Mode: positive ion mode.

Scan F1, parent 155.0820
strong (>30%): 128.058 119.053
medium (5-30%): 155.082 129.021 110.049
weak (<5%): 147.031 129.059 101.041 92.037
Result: C7H11N2O2+; most likely C7H10N2O2 as [M+H]+. No structure assigned. A better scan would help confirm this. (p = 0.86). Retention time: 0.5 min.

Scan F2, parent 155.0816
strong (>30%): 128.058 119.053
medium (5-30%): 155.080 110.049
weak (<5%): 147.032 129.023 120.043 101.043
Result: C7H11N2O2+; most likely C7H10N2O2 as [M+H]+. No structure assigned. A better scan would help confirm this. (p = 0.85). Retention time: 0.6 min.
Possible structures for C7H10N2O2 [M+H]+ (probability): Cc1ncc(CO)c(CO)n1 (in silico): 0.08; 1-(5-amino-2-pyridinyl)ethane-1,2-diol, Nc1ccc(C(O)CO)nc1: 0.04; other: 0.88

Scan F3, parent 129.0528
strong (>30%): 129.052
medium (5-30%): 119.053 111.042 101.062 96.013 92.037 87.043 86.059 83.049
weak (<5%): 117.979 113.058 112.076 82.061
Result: Precursor loses H2O to 111.042. Low-mass fragments fit 87.043 C4H7O2+. No confident formula. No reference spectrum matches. Retention time: 0.6 min.

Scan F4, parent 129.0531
strong (>30%): 129.053 [C6H9O3+ (precursor)]
medium (5-30%): 111.044 [C6H7O2+ (H2O lost)] 87.044 [C4H7O2+ (C2H2O lost)] 83.048 [C5H7O+ (CH2O2 lost)]
weak (<5%): 119.050 101.059 [C5H9O2+ (CO lost)] 83.031
Result: C6H9O3+; most likely C6H8O3 as [M+H]+. No structure assigned. (p = 0.80). Retention time: 0.7 min.

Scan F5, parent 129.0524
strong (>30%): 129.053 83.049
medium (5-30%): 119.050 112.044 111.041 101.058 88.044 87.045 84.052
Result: Precursor loses H2O to 111.041, CO to 101.058. Low-mass fragments fit 87.045 C4H7O2+. No confident formula. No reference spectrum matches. Retention time: 0.7 min.

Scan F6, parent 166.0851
strong (>30%): 120.080 [C8H10N+ (CH2O2 lost)]
medium (5-30%): 166.084 [C9H12NO2+ (precursor)] 131.048 [C9H7O+ (H2O + NH3 lost)]
weak (<5%): 149.062 147.019 138.958 124.084 121.083 103.053 84.958
Result: The ion is C9H12NO2+. (p = 0.92). Retention time: 0.9 min.
Possible structures (probability): Cinnamic acid, O=C(O)C=Cc1ccccc1 as [M+NH4]+: 0.30; Phenylalanine, NC(Cc1ccccc1)C(=O)O as [M+H]+: 0.08; other: 0.62

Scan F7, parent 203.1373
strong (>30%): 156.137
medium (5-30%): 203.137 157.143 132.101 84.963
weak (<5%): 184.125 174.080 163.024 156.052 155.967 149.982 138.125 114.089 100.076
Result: Ion formula probably C9H19N2O3+. A better scan would help confirm this. Retention time: 1.1 min.

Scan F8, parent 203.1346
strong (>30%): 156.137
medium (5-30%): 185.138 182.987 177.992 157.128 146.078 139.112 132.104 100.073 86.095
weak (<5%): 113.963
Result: Precursor loses CH2O2 to 157.128. No confident formula. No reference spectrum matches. Retention time: 1.2 min.

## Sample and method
Organism or sample type: Homo sapiens
Acquired on: maXis impact HD
Preparation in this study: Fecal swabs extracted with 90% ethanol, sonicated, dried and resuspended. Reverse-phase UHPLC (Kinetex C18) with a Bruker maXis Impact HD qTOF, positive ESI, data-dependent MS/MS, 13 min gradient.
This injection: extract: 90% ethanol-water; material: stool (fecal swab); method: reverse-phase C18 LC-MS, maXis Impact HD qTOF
Project: American Gut Phase 1 - Metabolomics
Tags: human, stool, fecal, metabolome
